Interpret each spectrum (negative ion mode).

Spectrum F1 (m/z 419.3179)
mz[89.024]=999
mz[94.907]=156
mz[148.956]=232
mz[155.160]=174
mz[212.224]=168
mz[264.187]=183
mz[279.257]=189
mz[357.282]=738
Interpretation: Best ion formula, uncertain: C24H44NaO4-. Another ion of the same compound would help confirm this. Retention time: 2.5 min. Collision energy 35.

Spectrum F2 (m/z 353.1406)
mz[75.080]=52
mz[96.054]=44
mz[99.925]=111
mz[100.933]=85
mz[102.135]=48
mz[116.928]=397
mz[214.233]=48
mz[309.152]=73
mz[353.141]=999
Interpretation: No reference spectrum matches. Formula: undetermined. Mass differences fit CO2 to 309.152. Retention time: 2.5 min. Collision energy 35.

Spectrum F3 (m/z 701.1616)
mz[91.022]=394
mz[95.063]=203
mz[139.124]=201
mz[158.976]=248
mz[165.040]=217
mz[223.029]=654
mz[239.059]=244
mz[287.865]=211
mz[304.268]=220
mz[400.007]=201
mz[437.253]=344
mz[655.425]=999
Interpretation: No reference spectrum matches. Formula: undetermined. Retention time: 2.5 min. Collision energy 35.

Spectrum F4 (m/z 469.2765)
mz[98.093]=67
mz[112.985]=129 (C2F3O2-)
mz[113.031]=65
mz[129.970]=67
mz[159.202]=70
mz[304.693]=67
mz[315.061]=132
mz[315.156]=76
mz[333.072]=343
mz[423.121]=196
mz[425.287]=999 (C22H40F3O4- (CO2 lost))
mz[469.279]=70 (C23H40F3O6- (precursor))
Interpretation: Best ion formula, uncertain: C23H40F3O6-. Another ion of the same compound would help confirm this. Estimated probability 0.67. The spectrum may be mixed. Retention time: 2.5 min. Collision energy 35.

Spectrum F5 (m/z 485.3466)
mz[81.892]=538
mz[128.095]=533
mz[153.022]=571
mz[173.081]=764 (C8H13O4-)
mz[177.894]=503
mz[255.232]=999 (C16H31O2-)
mz[300.156]=555
mz[321.278]=563 (C21H37O2- (C6H12O5 lost))
mz[421.102]=575
Interpretation: Ion C27H49O7-, likely [M-H]- of C27H50O7; structure open. Likely class: Glycerolipids. A better scan would help confirm this. Estimated probability 0.92. Retention time: 2.5 min. Collision energy 35.

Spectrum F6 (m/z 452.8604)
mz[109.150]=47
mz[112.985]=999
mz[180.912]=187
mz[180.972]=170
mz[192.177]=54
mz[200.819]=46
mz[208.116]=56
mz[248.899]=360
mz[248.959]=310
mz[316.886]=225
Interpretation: Likely inorganic or metal-containing ion. Estimated probability 0.80. The spectrum may be mixed. Retention time: 2.5 min. Collision energy 35.

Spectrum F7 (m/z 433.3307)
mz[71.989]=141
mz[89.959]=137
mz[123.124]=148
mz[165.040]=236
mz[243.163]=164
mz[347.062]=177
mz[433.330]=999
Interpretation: Best ion formula, uncertain: C27H45O4-. A better scan would help confirm this. Much of the strong signal is not assigned to this ion. Retention time: 2.5 min. Collision energy 35.

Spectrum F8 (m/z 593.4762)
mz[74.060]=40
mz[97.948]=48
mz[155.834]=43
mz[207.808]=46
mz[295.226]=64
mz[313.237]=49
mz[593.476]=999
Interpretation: Best ion formula, uncertain: C36H65O6-. Retention time: 2.5 min. Collision energy 35.

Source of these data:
Species: Homo sapiens
Instrument: Obitrap ID-X Tribrid
Decomposition stage: Skeletonised
Material: tibial bone
Time: 834 days post-mortem
Clinical group: deceased body donor
Method: HILIC, negative ESI, metabolomics
Study: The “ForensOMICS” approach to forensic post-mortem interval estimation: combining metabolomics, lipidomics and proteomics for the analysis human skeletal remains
